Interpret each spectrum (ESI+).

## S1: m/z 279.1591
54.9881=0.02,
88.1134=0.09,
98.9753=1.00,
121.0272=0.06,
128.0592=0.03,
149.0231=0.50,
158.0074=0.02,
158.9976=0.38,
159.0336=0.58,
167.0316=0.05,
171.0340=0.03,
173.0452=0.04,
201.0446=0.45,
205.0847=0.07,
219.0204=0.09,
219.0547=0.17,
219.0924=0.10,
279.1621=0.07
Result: Reads as calcium adduct ion (CaC10H27N2O4+). RT 234 s.

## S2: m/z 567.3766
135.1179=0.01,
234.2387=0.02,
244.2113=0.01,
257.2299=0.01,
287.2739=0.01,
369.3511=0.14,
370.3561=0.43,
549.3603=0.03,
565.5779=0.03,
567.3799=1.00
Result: C29H56N2NaO5S+; most likely C29H56N2O5S as [M+Na]+. No structure assigned. Another ion of the same compound would help confirm this. RT 240 s.

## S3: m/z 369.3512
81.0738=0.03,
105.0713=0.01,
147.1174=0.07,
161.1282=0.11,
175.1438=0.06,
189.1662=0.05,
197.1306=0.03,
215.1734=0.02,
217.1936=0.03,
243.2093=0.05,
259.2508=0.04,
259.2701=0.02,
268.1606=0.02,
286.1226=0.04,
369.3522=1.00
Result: Tentative composition C27H45+. RT 242 s.

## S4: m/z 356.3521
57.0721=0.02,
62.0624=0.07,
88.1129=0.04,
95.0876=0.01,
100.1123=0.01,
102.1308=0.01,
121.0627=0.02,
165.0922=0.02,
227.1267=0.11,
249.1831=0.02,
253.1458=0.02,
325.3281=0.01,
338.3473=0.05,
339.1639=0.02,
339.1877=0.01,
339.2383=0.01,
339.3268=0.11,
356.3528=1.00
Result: C22H46NO2+; most likely C22H45NO2 as [M+H]+. No structure assigned. RT 250 s.

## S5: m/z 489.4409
99.0887=0.01,
123.1167=0.02 [C9H15+],
160.9887=0.02,
204.9777=0.03,
265.0034=0.01,
273.1127=0.01,
317.1051=0.07,
317.1270=0.01,
335.1149=0.01,
416.3541=0.13 [C27H46NO2+ loss of C4H11N],
472.3388=0.01,
472.3979=0.02,
487.8945=0.01,
489.4395=1.00 [C31H57N2O2+ (precursor)]
Result: Tentative composition C31H57N2O2+. RT 254 s.

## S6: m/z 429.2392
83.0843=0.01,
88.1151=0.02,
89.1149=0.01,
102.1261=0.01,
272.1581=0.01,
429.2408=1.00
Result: Tentative composition C24H38KO4+. Another ion of the same compound would help confirm this. RT 258 s.

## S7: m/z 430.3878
88.1129=0.03 [C5H14N+],
100.1128=0.01 [C6H14N+],
102.1289=0.04 [C6H16N+],
111.0428=0.02,
129.0572=0.03,
156.1366=0.02,
174.1481=0.09 [C9H20NO2+],
297.2794=0.11 [C19H37O2+],
297.3038=0.01,
321.2178=0.01,
395.3427=0.02,
395.3613=0.03,
412.3688=0.03,
413.2954=0.02,
413.3228=0.01,
413.3586=0.01,
413.3804=0.03,
430.3899=1.00 [C25H52NO4+ (precursor)]
Result: Tentative composition C25H52NO4+. This scan alone may not settle the call. RT 258 s.

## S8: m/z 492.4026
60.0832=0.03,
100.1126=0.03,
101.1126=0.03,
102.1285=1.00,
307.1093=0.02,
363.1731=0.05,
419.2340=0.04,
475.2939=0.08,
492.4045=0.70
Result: By mass alone: 102.1285 C6H16N+. Candidate ion formulas, none certain: C30H54NO4+ (score 0.48, explains 46%). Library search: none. RT 259 s.

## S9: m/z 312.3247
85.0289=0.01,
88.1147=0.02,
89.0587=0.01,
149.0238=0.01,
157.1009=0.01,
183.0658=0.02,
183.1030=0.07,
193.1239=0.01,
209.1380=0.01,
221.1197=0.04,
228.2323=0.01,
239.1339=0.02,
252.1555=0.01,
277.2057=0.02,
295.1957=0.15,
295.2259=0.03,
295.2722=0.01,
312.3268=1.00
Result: By mass alone: 85.0289 C4H5O2+. No confident formula. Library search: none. RT 266 s.

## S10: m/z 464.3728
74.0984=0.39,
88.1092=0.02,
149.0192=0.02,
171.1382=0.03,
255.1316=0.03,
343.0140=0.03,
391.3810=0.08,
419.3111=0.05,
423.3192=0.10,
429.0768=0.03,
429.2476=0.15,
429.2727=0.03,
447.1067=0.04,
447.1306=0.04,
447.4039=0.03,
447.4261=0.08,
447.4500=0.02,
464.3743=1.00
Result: Tentative composition C28H50NO4+. This scan alone may not settle the call. RT 268 s.

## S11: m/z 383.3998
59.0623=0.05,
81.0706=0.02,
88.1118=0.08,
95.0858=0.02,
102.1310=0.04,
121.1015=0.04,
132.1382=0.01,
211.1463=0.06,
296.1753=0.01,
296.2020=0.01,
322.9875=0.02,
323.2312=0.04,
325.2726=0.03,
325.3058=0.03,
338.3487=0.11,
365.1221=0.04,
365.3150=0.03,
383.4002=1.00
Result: Tentative composition C24H51N2O+. This scan alone may not settle the call. RT 271 s.

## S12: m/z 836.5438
337.2718=1.00,
361.2717=0.30 [C23H37O3+],
385.2743=0.73,
647.5026=0.10,
651.5368=0.14,
783.4810=0.05,
783.4923=0.02,
801.4907=0.06,
819.5211=0.43 [C46H76O10P+ loss of NH3],
836.5475=0.60 [C46H79NO10P+ (precursor)]
Result: Composition C46H79NO10P+; not identified further. RT 272 s.

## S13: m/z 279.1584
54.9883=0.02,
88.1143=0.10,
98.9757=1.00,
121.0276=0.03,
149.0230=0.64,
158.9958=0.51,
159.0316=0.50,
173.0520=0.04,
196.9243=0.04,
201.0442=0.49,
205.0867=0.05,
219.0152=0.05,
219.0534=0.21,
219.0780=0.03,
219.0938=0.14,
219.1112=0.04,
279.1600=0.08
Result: Reads as calcium adduct ion (CaC10H27N2O4+). RT 273 s.

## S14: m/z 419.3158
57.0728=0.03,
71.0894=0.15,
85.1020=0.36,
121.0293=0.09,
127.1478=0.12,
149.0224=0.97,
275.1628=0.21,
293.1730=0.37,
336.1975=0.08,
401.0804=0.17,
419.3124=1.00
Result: By mass alone: 127.1478 C9H19+, 85.1020 C6H13+. No confident formula. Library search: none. RT 273 s.

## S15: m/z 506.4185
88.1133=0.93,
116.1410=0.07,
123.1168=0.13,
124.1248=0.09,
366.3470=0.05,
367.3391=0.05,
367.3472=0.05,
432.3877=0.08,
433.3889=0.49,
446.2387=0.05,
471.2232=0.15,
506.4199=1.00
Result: Candidate ion formulas, none certain: C31H56NO4+ (score 0.58, explains 61%). Under C31H56NO4+: fragments: 123.1168 C9H15+, 88.1133 C5H14N+. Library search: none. RT 277 s.

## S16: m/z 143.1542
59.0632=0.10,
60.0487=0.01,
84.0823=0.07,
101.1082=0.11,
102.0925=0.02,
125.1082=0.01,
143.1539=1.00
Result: C8H19N2+; most likely C8H18N2 as [M+H]+. No structure assigned. RT 281 s.

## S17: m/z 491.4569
83.0856=0.01 [C6H11+],
100.1126=0.11 [C6H14N+],
101.0689=0.01,
101.1133=0.05,
123.1171=0.04 [C9H15+],
352.3226=0.02 [C22H42NO2+],
390.3633=0.01,
392.2906=0.01,
418.3673=0.12 [C27H48NO2+ loss of C4H11N],
474.4328=0.01 [C31H56NO2+ loss of NH3],
491.4554=1.00 [C31H59N2O2+ (precursor)]
Result: [M+H]+ of C31H58N2O2; a weak lead is CCCCCCCCCCCCCCCCCCC1CC(=O)N(C2CC(C)(C)NC(C)(C)C2)C1=O or something close to it. RT 284 s.
Candidates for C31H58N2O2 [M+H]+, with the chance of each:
CCCCCCCCCCCCCCCCCCC1CC(=O)N(C2CC(C)(C)NC(C)(C)C2)C1=O, p=0.70
not listed, p=0.30

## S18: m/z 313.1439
59.0555=0.04,
91.0538=0.83 [C7H7+],
149.0250=1.00,
183.1045=0.02,
205.0861=0.29 [C12H13O3+]
Result: Composition C19H21O4+; not identified further. Likely class: Benzene and substituted derivatives. RT 286 s.

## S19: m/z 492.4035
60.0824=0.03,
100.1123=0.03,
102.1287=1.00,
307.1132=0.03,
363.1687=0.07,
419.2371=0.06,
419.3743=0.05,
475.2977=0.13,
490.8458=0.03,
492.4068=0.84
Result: Tentative composition C30H54NO4+. This scan alone may not settle the call. RT 287 s.

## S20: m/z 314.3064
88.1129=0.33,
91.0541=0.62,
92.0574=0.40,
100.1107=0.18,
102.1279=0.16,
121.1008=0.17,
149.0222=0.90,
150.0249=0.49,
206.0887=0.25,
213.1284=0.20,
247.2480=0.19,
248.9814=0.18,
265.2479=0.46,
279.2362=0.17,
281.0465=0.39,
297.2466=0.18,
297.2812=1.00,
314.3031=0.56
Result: Precursor loses NH3 to 297.2812. By mass alone: 102.1279 C6H16N+, 91.0541 C7H7+, 88.1129 C5H14N+. Often a marker: 91.0541 (benzyl or tropylium); isomers are possible. No confident formula. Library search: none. RT 291 s.

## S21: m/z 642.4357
105.0710=0.13 [C8H9+],
385.2958=0.05 [C22H41O5+],
505.3500=0.07 [C30H49O6+],
519.3375=0.03,
625.4088=1.00 [C38H57O7+ loss of NH3],
640.3699=0.03,
642.4336=0.49 [C38H60NO7+ (precursor)]
Result: Tentative composition C38H60NO7+. RT 296 s.
Candidates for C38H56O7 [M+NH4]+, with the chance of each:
CCCCCCCCCCCCCCCC(=O)OCC(O)C1OC(c2ccc(C)cc2)OC2COC(c3ccc(C)cc3)OC21 (in silico), p=0.10
not listed, p=0.90

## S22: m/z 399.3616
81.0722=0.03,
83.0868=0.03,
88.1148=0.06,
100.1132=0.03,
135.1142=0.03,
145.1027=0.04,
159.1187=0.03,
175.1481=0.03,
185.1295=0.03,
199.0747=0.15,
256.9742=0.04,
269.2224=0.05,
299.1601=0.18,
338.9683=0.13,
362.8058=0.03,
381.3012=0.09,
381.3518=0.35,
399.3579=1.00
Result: Precursor loses H2O to 381.3518. By mass alone: 100.1132 C6H14N+, 83.0868 C6H11+. No confident formula. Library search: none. RT 299 s.

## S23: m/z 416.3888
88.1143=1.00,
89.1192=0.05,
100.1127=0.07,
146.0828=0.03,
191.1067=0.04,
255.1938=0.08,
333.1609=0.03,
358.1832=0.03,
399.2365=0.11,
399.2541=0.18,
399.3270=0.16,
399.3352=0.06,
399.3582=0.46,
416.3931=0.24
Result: Tentative composition C28H50NO+. This scan alone may not settle the call. RT 299 s.

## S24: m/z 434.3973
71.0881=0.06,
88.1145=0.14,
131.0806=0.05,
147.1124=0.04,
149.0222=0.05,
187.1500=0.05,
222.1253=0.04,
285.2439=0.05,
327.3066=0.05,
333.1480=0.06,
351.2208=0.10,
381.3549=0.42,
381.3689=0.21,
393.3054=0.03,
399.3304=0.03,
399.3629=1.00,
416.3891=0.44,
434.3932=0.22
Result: Precursor loses H2O to 416.3891, H2O + NH3 to 399.3629. Candidate ion formulas, none certain: C28H52NO2+ (score 0.95, explains 39%). Top candidate: [M+H]+ of C28H51NO2. Under C28H52NO2+: main product ions: 416.3891 C28H50NO+, 399.3629 C28H47O+, 381.3549 C28H45+. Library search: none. RT 299 s.

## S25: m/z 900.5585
623.5028=1.00,
883.5323=0.15 [C47H80O13P+ loss of NH3],
900.5583=0.16 [C47H83NO13P+ (precursor)]
Result: C47H83NO13P+; most likely C47H79O13P as [M+NH4]+. No structure assigned. Likely class: Glycerophospholipids. RT 300 s.

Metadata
Sample metadata: run type: pooled QC
Project: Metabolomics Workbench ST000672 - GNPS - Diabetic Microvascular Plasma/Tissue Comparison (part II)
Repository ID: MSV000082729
